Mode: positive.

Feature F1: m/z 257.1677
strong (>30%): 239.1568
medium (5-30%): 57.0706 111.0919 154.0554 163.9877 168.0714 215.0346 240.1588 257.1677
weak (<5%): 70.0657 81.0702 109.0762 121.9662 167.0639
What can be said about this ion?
Mass differences fit H2O to 239.1568. Formula candidates: C13H25N2OS+ (65% of fragment height). Top candidate: [M+H]+ of C13H24N2OS. If C13H25N2OS+: main product ions: 239.1568 C13H23N2S+, 111.0919 C6H11N2+, 109.0762 C6H9N2+, 81.0702 C6H9+, 70.0657 C4H8N+, 57.0706 C4H9+. Retention time: 308 s.

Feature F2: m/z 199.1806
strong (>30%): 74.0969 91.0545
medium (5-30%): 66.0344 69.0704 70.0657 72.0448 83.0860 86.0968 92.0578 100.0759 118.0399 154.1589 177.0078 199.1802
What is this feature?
Ion formula probably C11H23N2O+. This spectrum alone may not be enough to confirm it. Confidence 0.83. Retention time: 305 s.
Peak formulas, by exact mass: 66.0344 C4H4N+; 69.0704 C5H9+; 70.0657 C4H8N+; 72.0448 C3H6NO+; 74.0969 C4H12N+; 83.0860 C6H11+; 86.0968 C5H12N+; 91.0545 C7H7+; 100.0759 C5H10NO+ (C6H13N lost); 154.1589 C10H20N+ (CH3NO lost); 199.1802 precursor
Ranked candidates for C11H22N2O [M+H]+: 3-cyclohexyl-1,1-diethylurea, CCN(CC)C(=O)NC1CCCCC1, p=30%; 3-(cyclopentylmethyl)-1,1-diethylurea, CCN(CC)C(=O)NCC1CCCC1, p=4%; something else, p=66%

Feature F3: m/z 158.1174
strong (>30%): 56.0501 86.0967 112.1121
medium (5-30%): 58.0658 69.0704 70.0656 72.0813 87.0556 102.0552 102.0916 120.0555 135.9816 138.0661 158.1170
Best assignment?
C8H16NO2+; most likely C8H15NO2 as [M+H]+. No structure assigned. Confidence 0.83. Retention time: 301 s.
Peak formulas, by exact mass: 56.0501 C3H6N+; 58.0658 C3H8N+; 69.0704 C5H9+ (C3H7NO2 lost); 70.0656 C4H8N+ (C4H8O2 lost); 72.0813 C4H10N+ (C4H6O2 lost); 86.0967 C5H12N+ (C3H4O2 lost); 102.0552 C4H8NO2+ (C4H8 lost); 102.0916 C5H12NO+ (C3H4O lost); 112.1121 C7H14N+ (CH2O2 lost); 158.1170 precursor
Ranked candidates for C8H15NO2 [M+H]+: 2-(ethenylamino)-4-methylpentanoic acid, C=CNC(CC(C)C)C(=O)O, p=12%; 2-methyl-4-(2-methylpropyl)-1,3-oxazolidin-5-one, CC(C)CC1NC(C)OC1=O, p=4%; something else, p=84%

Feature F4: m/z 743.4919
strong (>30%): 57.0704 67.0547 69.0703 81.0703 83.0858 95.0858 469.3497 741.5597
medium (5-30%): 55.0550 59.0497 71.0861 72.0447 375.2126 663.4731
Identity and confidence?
Small ions: 95.0858 C7H11+, 83.0858 C6H11+, 81.0703 C6H9+, 72.0447 C3H6NO+, 71.0861 C5H11+, 69.0703 C5H9+, 67.0547 C5H7+, 59.0497 C3H7O+, 57.0704 C4H9+, 55.0550 C4H7+. Retention time: 310 s.

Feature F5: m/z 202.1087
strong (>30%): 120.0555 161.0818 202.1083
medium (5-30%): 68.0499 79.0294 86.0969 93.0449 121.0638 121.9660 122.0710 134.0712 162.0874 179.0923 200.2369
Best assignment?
Ion formula probably C10H12N5+. Confidence 0.82. Retention time: 302 s.
Peak formulas, by exact mass: 68.0499 C4H6N+; 79.0294 C4H3N2+; 93.0449 C5H5N2+; 120.0555 C6H6N3+ (C4H6N2 lost); 122.0710 C6H8N3+ (C4H4N2 lost); 134.0712 C7H8N3+ (C3H4N2 lost); 161.0818 C8H9N4+ (C2H3N lost); 202.1083 precursor

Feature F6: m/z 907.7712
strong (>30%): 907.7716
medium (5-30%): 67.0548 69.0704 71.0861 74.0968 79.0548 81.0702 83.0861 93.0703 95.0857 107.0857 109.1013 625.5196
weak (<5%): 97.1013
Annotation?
C57H104NaO6+; most likely C57H104O6 as [M+Na]+. No structure assigned. Confidence 0.95. Retention time: 310 s.
Peak formulas, by exact mass: 67.0548 C5H7+; 69.0704 C5H9+; 71.0861 C5H11+; 79.0548 C6H7+; 81.0702 C6H9+; 83.0861 C6H11+; 93.0703 C7H9+; 95.0857 C7H11+; 97.1013 C7H13+; 107.0857 C8H11+; 109.1013 C8H13+; 907.7716 precursor

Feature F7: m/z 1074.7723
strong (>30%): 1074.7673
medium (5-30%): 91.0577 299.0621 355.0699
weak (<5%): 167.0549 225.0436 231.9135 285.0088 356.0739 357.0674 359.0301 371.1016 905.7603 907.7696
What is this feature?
Reads as siloxane background ion. Confidence 0.95. Retention time: 313 s.

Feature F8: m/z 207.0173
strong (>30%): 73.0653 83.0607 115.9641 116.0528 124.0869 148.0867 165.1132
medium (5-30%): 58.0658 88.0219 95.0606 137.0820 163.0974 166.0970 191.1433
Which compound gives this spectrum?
Small ions: 95.0606 C5H7N2+, 83.0607 C4H7N2+, 58.0658 C3H8N+. Retention time: 310 s.

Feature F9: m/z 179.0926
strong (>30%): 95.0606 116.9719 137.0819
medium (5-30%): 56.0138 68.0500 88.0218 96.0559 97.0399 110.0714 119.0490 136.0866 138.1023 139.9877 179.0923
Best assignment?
C8H11N4O+; most likely C8H10N4O as [M+H]+. No structure assigned. Confidence 0.82. Retention time: 302 s.
Peak formulas, by exact mass: 56.0138 C2H2NO+; 68.0500 C4H6N+; 95.0606 C5H7N2+ (C3H4N2O lost); 96.0559 C4H6N3+ (C4H5NO lost); 97.0399 C4H5N2O+ (C4H6N2 lost); 110.0714 C5H8N3+ (C3H3NO lost); 136.0866 C7H10N3+ (HNCO lost); 137.0819 C6H9N4+ (C2H2O lost); 179.0923 precursor

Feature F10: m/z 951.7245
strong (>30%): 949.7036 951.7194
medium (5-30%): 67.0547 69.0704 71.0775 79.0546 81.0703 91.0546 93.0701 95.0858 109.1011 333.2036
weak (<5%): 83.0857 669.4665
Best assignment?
Small ions: 109.1011 C8H13+, 95.0858 C7H11+, 93.0701 C7H9+, 91.0546 C7H7+, 83.0857 C6H11+, 81.0703 C6H9+, 79.0546 C6H7+, 69.0704 C5H9+, 67.0547 C5H7+. Retention time: 294 s.

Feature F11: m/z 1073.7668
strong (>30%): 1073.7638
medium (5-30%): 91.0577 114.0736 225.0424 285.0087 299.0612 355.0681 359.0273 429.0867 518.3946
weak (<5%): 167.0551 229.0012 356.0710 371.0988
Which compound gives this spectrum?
Reads as siloxane background ion. Confidence 0.95. Retention time: 300 s.

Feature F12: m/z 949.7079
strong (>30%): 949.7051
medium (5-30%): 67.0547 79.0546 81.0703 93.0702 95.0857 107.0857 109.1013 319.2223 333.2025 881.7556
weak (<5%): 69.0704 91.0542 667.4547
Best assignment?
Ion formula probably C57H98NaO9+. Retention time: 303 s.
Peak formulas, by exact mass: 67.0547 C5H7+; 69.0704 C5H9+; 79.0546 C6H7+; 81.0703 C6H9+; 91.0542 C7H7+; 93.0702 C7H9+; 95.0857 C7H11+; 107.0857 C8H11+; 109.1013 C8H13+; 333.2025 C18H30NaO4+; 949.7051 precursor

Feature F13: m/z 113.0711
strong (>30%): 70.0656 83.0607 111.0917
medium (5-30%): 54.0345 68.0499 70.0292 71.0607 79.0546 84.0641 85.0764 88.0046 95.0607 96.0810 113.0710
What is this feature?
C5H9N2O+; most likely C5H8N2O as [M+H]+. No structure assigned. Confidence 0.73. Retention time: 297 s.
Peak formulas, by exact mass: 54.0345 C3H4N+ (C2H5NO lost); 68.0499 C4H6N+ (CH3NO lost); 70.0292 C3H4NO+ (C2H5N lost); 70.0656 C4H8N+ (HNCO lost); 71.0607 C3H7N2+ (C2H2O lost); 83.0607 C4H7N2+ (CH2O lost); 85.0764 C4H9N2+ (CO lost); 95.0607 C5H7N2+ (H2O lost); 113.0710 precursor
Ranked candidates for C5H8N2O [M+H]+: 2H-pyrimidin-1-ylmethanol, OCN1C=CC=NC1, p=5%; 3-(2-oxoethylamino)propanenitrile, N#CCCNCC=O, p=5%; something else, p=90%

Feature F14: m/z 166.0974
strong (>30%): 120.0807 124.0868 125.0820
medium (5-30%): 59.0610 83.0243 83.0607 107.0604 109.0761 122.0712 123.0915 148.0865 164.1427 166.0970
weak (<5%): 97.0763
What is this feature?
C8H12N3O+; most likely C8H11N3O as [M+H]+. No structure assigned. Confidence 0.85. Retention time: 298 s.
Peak formulas, by exact mass: 59.0610 C2H7N2+; 83.0243 C3H3N2O+ (C5H9N lost); 83.0607 C4H7N2+ (C4H5NO lost); 97.0763 C5H9N2+ (C3H3NO lost); 107.0604 C6H7N2+ (C2H5NO lost); 109.0761 C6H9N2+ (C2H3NO lost); 122.0712 C6H8N3+ (C2H4O lost); 123.0915 C7H11N2+ (HNCO lost); 124.0868 C6H10N3+ (C2H2O lost); 148.0865 C8H10N3+ (H2O lost); 166.0970 precursor
Ranked candidates for C8H11N3O [M+H]+: N-(2,5-dimethylpyrimidin-4-yl)acetamide, CC(=O)Nc1nc(C)ncc1C (in silico), p=9%; CC(=O)Nc1cnc(C)nc1C (in silico), p=4%; CC(=O)Nc1nc(C)cnc1C (in silico), p=4%; something else, p=83%

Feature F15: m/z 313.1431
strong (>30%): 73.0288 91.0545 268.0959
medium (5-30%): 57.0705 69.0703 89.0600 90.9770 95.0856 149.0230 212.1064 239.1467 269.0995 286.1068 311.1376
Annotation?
[M+H]+ of C19H20O4; a weak lead is Benzyl butyl phthalate, CCCCOC(=O)c1ccccc1C(=O)OCc1ccccc1 or something close to it. Retention time: 300 s.

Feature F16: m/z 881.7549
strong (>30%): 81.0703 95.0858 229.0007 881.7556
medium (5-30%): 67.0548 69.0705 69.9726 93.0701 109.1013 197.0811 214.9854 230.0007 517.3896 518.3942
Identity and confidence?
Ion formula probably C55H102NaO6+. Likely class: Glycerolipids. Confidence 0.81. Retention time: 304 s.
Peak formulas, by exact mass: 67.0548 C5H7+; 69.0705 C5H9+; 81.0703 C6H9+; 93.0701 C7H9+; 95.0858 C7H11+; 109.1013 C8H13+; 197.0811 C10H13O4+; 517.3896 C32H53O5+; 881.7556 precursor

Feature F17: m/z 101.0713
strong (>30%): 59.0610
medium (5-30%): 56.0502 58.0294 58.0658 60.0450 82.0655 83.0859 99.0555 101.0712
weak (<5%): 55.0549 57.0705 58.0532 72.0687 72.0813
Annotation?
C4H9N2O+; most likely C4H8N2O as [M+H]+. No structure assigned. Confidence 0.81. Retention time: 309 s.
Peak formulas, by exact mass: 56.0502 C3H6N+ (CH3NO lost); 58.0294 C2H4NO+ (C2H5N lost); 58.0658 C3H8N+ (HNCO lost); 59.0610 C2H7N2+ (C2H2O lost); 60.0450 C2H6NO+ (C2H3N lost); 101.0712 precursor

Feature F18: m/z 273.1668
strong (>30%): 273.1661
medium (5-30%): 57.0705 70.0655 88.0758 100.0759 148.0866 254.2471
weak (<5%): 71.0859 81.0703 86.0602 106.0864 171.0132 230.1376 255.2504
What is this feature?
Small ions: 148.0866 C8H10N3+, 106.0864 C4H12NO2+, 100.0759 C5H10NO+, 88.0758 C4H10NO+, 86.0602 C4H8NO+, 81.0703 C6H9+, 71.0859 C5H11+, 70.0655 C4H8N+, 57.0705 C4H9+. Retention time: 300 s.

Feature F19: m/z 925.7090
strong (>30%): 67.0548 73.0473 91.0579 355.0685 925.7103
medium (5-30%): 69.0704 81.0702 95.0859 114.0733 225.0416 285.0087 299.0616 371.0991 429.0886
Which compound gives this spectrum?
Small ions: 95.0859 C7H11+, 81.0702 C6H9+, 69.0704 C5H9+, 67.0548 C5H7+. Retention time: 295 s.

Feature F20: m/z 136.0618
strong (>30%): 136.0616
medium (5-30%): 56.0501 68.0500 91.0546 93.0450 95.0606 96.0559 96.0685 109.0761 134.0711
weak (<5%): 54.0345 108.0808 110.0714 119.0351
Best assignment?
Composition C5H6N5+; not identified further. Retention time: 312 s.

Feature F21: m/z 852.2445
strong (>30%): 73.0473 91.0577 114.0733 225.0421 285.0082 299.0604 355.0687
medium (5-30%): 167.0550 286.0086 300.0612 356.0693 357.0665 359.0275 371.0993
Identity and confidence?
Reads as siloxane background ion. Confidence 0.95. Retention time: 304 s.

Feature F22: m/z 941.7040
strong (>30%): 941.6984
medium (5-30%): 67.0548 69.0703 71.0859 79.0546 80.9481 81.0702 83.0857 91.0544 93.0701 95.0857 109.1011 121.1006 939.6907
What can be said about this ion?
Small ions: 121.1006 C9H13+, 109.1011 C8H13+, 95.0857 C7H11+, 93.0701 C7H9+, 91.0544 C7H7+, 83.0857 C6H11+, 81.0702 C6H9+, 79.0546 C6H7+, 71.0859 C5H11+, 69.0703 C5H9+, 67.0548 C5H7+. Retention time: 301 s.

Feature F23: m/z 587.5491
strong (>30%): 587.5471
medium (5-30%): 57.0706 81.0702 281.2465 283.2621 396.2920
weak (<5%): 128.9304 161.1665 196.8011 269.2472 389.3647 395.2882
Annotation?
Small ions: 81.0702 C6H9+, 57.0706 C4H9+. Retention time: 310 s.

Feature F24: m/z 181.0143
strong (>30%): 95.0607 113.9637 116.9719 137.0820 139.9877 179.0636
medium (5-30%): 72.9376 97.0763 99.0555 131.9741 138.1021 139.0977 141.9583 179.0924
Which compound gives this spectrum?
No annotation. Retention time: 310 s.

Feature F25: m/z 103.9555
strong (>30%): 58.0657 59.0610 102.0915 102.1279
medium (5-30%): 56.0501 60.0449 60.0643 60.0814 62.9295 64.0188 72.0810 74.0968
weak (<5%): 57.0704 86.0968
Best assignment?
Unknown. Retention time: 311 s.

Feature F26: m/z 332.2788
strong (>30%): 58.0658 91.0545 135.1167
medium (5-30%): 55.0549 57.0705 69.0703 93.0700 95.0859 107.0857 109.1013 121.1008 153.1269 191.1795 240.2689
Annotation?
Formula candidates: C18H38NO4+ (88% of fragment height). If C18H38NO4+: fragments: 240.2689 C16H34N+, 153.1269 C10H17O+, 135.1167 C10H15+, 121.1008 C9H13+, 109.1013 C8H13+, 107.0857 C8H11+, 95.0859 C7H11+, 93.0700 C7H9+, 91.0545 C7H7+, 69.0703 C5H9+, 57.0705 C4H9+, 55.0549 C4H7+. Retention time: 304 s.

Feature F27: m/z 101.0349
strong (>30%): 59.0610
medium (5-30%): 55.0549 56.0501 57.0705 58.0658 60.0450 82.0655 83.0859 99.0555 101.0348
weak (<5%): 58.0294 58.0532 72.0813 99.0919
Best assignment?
C3H5N2O2+; most likely C3H4N2O2 as [M+H]+. No structure assigned. Much of the strong signal is not assigned to this ion. Retention time: 298 s.

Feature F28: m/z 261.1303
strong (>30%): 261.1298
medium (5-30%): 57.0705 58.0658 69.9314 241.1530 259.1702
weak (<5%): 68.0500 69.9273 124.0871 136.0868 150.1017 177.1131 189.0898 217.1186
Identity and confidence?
Ion formula probably C10H22NaO6+. This ion alone may not settle the call. Retention time: 304 s.

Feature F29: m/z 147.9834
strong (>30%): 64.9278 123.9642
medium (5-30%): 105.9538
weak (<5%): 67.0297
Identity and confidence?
Reads as inorganic or metal-containing ion. Confidence 0.80. Retention time: 311 s.

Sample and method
Mass spectrometer: Q Exactive Plus
Sample: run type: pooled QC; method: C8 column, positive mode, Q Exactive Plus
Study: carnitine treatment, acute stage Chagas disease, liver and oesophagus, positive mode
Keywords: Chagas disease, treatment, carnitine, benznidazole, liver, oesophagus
